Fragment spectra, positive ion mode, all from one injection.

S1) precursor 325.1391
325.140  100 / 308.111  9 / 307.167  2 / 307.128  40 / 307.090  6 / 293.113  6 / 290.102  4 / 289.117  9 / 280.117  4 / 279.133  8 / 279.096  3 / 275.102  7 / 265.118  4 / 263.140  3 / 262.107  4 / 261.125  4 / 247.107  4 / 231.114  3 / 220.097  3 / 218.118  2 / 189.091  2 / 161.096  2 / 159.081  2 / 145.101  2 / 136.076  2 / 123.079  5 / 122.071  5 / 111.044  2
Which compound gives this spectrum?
Ion formula C15H21N2O6+; adduct and structure open. RT = 2.4 min

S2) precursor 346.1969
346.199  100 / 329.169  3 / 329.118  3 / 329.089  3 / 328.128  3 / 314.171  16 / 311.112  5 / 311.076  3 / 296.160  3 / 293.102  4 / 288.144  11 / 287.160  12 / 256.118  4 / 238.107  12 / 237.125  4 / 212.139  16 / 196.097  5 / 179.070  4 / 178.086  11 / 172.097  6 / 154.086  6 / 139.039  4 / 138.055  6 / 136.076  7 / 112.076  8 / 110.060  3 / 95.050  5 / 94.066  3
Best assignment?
Tentative composition C15H28N3O6+. RT = 2.3 min.
Peaks:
94.066: C6H8N+
95.050: C6H7O+
110.060: C6H8NO+
112.076: C6H10NO+
136.076: C8H10NO+
138.055: C7H8NO2+
139.039: C7H7O3+
154.086: C8H12NO2+
172.097: C8H14NO3+
178.086: C10H12NO2+
179.070: C10H11O3+
196.097: C10H14NO3+
212.139: C10H18N3O2+
237.125: C12H17N2O3+
238.107: C12H16NO4+
256.118: C12H18NO5+
288.144: C13H22NO6+
296.160: C14H22N3O4+
314.171: C14H24N3O5+
346.199: C15H28N3O6+ (precursor)

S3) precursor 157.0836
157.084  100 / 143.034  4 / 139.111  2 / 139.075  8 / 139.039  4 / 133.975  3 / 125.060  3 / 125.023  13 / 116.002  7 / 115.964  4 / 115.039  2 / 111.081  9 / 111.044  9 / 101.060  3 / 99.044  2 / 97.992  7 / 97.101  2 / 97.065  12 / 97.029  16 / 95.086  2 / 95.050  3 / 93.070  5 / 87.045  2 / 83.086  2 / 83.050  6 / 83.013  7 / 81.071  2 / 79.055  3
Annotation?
Fragments with one fitting formula: 111.044 C6H7O2+, 101.060 C5H9O2+, 99.044 C5H7O2+, 97.029 C5H5O2+, 87.045 C4H7O2+, 83.050 C5H7O+, 83.013 C4H3O2+. RT = 2.6 min

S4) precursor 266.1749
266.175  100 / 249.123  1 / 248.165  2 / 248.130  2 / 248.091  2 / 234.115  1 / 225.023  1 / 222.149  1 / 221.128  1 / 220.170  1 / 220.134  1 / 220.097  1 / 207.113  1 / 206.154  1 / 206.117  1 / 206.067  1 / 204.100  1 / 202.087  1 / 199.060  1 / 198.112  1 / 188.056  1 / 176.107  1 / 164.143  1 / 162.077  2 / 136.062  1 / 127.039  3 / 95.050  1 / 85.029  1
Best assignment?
Ion formula C15H24NO3+; adduct and structure open. RT = 2.3 min

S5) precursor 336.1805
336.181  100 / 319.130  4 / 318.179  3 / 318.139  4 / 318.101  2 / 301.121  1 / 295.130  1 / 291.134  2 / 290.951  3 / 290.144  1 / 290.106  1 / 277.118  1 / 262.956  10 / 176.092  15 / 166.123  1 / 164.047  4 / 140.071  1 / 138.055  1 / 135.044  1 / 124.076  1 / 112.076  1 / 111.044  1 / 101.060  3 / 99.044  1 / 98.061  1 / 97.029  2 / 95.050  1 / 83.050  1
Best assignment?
Tentative composition C18H26NO5+. This spectrum alone may not be enough to confirm it. RT = 2.4 min

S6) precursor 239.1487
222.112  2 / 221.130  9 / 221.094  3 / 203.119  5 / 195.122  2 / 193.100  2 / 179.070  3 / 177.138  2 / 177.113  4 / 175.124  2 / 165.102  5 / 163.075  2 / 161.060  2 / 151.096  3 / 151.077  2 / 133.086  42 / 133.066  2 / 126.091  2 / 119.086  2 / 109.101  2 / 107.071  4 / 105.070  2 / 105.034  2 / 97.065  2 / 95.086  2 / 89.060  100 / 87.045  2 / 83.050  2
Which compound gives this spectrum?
Likely pentaethylene glycol, OCCOCCOCCOCCOCCO (C10H22O6, [M+H]+). Likely class: Organooxygen compounds. RT = 2.4 min.
Peaks:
89.060: C4H9O2+ (*CCOCCO)
107.071: C4H11O3+ (*OCCOCCO)
133.086: C6H13O3+ (*CCOCCOCCO)
177.113: C8H17O4+ (*CCOCCOCCOCCO)
Possible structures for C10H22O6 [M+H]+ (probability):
81% pentaethylene glycol, OCCOCCOCCOCCOCCO
19% something else

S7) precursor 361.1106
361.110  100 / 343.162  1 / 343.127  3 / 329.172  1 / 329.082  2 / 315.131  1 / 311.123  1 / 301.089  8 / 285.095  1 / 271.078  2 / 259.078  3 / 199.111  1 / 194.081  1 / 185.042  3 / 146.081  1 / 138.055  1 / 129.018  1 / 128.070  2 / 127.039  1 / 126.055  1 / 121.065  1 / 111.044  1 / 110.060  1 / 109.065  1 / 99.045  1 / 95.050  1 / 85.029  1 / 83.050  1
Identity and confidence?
Fragments with one fitting formula: 138.055 C7H8NO2+, 129.018 C5H5O4+, 128.070 C6H10NO2+, 127.039 C6H7O3+, 126.055 C6H8NO2+, 121.065 C8H9O+, 111.044 C6H7O2+, 110.060 C6H8NO+, 109.065 C7H9O+, 99.045 C5H7O2+, 95.050 C6H7O+, 85.029 C4H5O2+, 83.050 C5H7O+. RT = 2.5 min

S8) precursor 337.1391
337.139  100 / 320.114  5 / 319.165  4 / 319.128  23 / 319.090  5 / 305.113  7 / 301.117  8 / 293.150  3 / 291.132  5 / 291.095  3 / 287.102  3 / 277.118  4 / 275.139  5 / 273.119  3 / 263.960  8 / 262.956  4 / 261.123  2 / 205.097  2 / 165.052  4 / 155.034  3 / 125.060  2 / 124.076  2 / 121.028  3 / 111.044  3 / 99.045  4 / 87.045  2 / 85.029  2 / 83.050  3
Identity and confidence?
Ion C16H21N2O6+, likely [M+H]+ of C16H20N2O6; structure open. RT = 2.5 min

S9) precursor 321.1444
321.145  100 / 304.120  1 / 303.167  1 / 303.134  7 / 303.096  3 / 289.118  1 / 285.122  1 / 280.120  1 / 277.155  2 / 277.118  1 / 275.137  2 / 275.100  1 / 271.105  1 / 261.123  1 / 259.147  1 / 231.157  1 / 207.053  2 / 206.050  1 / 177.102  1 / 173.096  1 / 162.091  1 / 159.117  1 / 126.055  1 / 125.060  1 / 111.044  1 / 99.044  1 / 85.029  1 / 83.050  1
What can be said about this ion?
Ion C16H21N2O5+, likely [M+H]+ of C16H20N2O5; structure open. RT = 2.6 min

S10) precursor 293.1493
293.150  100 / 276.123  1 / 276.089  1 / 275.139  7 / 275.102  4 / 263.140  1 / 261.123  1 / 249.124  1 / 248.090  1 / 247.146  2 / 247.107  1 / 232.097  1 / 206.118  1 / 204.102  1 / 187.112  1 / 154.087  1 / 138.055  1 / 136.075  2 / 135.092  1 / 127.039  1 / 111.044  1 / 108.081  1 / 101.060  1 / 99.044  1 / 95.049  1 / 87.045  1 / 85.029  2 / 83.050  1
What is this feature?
Ion formula C15H21N2O4+; adduct and structure open. RT = 2.5 min.
Peaks:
83.050: C5H7O+
85.029: C4H5O2+
87.045: C4H7O2+
95.049: C6H7O+
99.044: C5H7O2+
101.060: C5H9O2+
108.081: C7H10N+
111.044: C6H7O2+
127.039: C6H7O3+
135.092: C8H11N2+
136.075: C8H10NO+
138.055: C7H8NO2+
154.087: C8H12NO2+
187.112: C13H15O+
204.102: C12H14NO2+
206.118: C12H16NO2+
232.097: C13H14NO3+
247.107: C13H15N2O3+
249.124: C13H17N2O3+
263.140: C14H19N2O3+
276.123: C15H18NO4+
293.150: C15H21N2O4+ (precursor)

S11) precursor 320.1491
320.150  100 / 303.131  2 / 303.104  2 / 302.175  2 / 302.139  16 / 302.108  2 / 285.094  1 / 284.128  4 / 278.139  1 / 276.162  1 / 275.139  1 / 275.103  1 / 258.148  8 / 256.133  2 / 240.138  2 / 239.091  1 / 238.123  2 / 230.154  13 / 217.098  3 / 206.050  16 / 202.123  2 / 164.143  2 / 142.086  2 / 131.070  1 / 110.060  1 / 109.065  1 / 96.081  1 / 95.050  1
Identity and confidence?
Tentative composition C17H22NO5+. RT = 2.5 min.
Peaks:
95.050: C6H7O+
96.081: C6H10N+
109.065: C7H9O+
110.060: C6H8NO+
131.070: C6H11O3+
142.086: C7H12NO2+
164.143: C11H18N+
202.123: C13H16NO+
230.154: C15H20NO+
238.123: C16H16NO+
239.091: C12H15O5+
240.138: C16H18NO+
256.133: C16H18NO2+
258.148: C16H20NO2+
278.139: C15H20NO4+
284.128: C17H18NO3+
302.139: C17H20NO4+
320.150: C17H22NO5+ (precursor)

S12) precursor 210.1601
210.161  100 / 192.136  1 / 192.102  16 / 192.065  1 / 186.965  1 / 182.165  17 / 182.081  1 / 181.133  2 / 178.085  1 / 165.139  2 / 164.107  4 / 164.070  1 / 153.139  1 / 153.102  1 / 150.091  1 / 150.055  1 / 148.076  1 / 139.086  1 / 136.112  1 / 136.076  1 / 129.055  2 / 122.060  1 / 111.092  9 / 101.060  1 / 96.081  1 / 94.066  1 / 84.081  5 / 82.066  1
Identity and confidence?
Tentative composition C11H20N3O+. This spectrum alone may not be enough to confirm it. RT = 2.7 min.
Peaks:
84.081: C5H10N+
96.081: C6H10N+
111.092: C6H11N2+
139.086: C7H11N2O+
150.091: C9H12NO+
153.139: C9H17N2+
164.107: C10H14NO+
165.139: C10H17N2+
181.133: C10H17N2O+
182.165: C10H20N3+
210.161: C11H20N3O+ (precursor)

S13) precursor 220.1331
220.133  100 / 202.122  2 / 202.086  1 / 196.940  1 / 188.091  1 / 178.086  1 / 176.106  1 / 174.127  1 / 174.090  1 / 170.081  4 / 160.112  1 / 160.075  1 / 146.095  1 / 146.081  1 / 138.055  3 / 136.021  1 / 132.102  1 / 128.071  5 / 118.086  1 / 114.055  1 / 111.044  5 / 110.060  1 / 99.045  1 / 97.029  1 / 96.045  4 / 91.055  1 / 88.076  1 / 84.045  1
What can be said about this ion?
Ion C13H18NO2+, likely [M+H]+ of C13H17NO2; structure open. RT = 2.3 min.
Peaks:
84.045: C4H6NO+
88.076: C4H10NO+
91.055: C7H7+
96.045: C5H6NO+
97.029: C5H5O2+
99.045: C5H7O2+
110.060: C6H8NO+
111.044: C6H7O2+
114.055: C5H8NO2+
118.086: C5H12NO2+
128.071: C6H10NO2+
132.102: C6H14NO2+
138.055: C7H8NO2+
160.075: C10H10NO+
160.112: C11H14N+
174.127: C12H16N+
176.106: C11H14NO+
220.133: C13H18NO2+ (precursor)

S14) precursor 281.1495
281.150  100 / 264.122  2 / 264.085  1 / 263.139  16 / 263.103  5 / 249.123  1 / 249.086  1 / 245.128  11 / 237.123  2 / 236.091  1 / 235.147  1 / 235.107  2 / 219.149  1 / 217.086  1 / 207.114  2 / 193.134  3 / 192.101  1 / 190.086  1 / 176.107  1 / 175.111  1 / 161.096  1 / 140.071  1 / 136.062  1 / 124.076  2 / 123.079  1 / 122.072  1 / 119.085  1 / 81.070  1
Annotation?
Ion formula C14H21N2O4+; adduct and structure open. A better scan would help confirm this. RT = 2.4 min.
Peaks:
81.070: C6H9+
119.085: C9H11+
124.076: C7H10NO+
136.062: C4H10NO4+
140.071: C7H10NO2+
161.096: C11H13O+
175.111: C12H15O+
176.107: C11H14NO+
190.086: C11H12NO2+
192.101: C11H14NO2+
193.134: C11H17N2O+
207.114: C11H15N2O2+
217.086: C13H13O3+
219.149: C13H19N2O+
237.123: C12H17N2O3+
245.128: C14H17N2O2+
249.123: C13H17N2O3+
263.139: C14H19N2O3+
281.150: C14H21N2O4+ (precursor)

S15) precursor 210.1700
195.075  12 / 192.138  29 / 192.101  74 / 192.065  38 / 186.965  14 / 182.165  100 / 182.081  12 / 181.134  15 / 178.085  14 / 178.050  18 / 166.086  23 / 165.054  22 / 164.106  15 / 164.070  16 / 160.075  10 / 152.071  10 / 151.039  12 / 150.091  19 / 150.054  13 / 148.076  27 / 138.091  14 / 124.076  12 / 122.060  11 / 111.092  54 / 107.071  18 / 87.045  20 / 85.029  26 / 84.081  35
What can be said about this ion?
Fragments with one fitting formula: 111.092 C6H11N2+, 107.071 C4H11O3+. RT = 2.3 min

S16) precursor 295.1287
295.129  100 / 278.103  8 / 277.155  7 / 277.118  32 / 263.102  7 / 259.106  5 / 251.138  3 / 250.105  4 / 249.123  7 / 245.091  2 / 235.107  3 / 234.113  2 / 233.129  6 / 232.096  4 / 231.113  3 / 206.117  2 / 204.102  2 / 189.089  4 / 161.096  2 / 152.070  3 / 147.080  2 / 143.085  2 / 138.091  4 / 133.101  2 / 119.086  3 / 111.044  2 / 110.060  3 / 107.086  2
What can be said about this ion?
Ion formula C14H19N2O5+; adduct and structure open. RT = 2.4 min

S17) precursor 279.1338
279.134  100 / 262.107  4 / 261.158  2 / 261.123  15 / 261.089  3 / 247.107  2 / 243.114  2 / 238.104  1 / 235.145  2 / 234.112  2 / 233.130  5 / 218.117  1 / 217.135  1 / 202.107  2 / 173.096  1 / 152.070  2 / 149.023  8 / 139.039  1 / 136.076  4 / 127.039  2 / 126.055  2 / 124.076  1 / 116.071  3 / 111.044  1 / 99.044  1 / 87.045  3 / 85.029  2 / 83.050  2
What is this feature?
Ion formula C14H19N2O4+; adduct and structure open. RT = 2.4 min.
Peaks:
83.050: C5H7O+
85.029: C4H5O2+
87.045: C4H7O2+
99.044: C5H7O2+
111.044: C6H7O2+
116.071: C5H10NO2+
124.076: C7H10NO+
126.055: C6H8NO2+
127.039: C6H7O3+
136.076: C8H10NO+
139.039: C7H7O3+
149.023: C8H5O3+
173.096: C12H13O+
202.107: C9H16NO4+
218.117: C13H16NO2+
235.145: C13H19N2O2+
243.114: C14H15N2O2+
262.107: C14H16NO4+
279.134: C14H19N2O4+ (precursor)

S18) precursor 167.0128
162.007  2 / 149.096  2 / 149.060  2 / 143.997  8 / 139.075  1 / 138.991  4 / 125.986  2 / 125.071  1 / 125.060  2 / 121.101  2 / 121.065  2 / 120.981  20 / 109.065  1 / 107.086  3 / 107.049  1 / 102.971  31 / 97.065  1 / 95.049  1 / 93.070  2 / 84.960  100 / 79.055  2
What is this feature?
Likely inorganic or metal-containing ion. RT = 2.5 min

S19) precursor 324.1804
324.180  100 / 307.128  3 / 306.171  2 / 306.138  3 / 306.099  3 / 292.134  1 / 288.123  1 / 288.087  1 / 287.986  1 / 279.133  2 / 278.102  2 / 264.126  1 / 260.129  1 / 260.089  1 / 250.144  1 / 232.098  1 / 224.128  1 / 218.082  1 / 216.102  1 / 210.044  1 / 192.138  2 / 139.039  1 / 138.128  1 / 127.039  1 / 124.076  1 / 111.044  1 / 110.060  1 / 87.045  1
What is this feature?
Ion C17H26NO5+, likely [M+H]+ of C17H25NO5; structure open. RT = 2.5 min

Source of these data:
Organism listed for the study: Microbiota
MS platform: Q Exactive
Method: Q Exactive
Material: coral reef dissolved organic matter
Data set: 190325 TX CU18 MCSMAC MeOH H20 FA
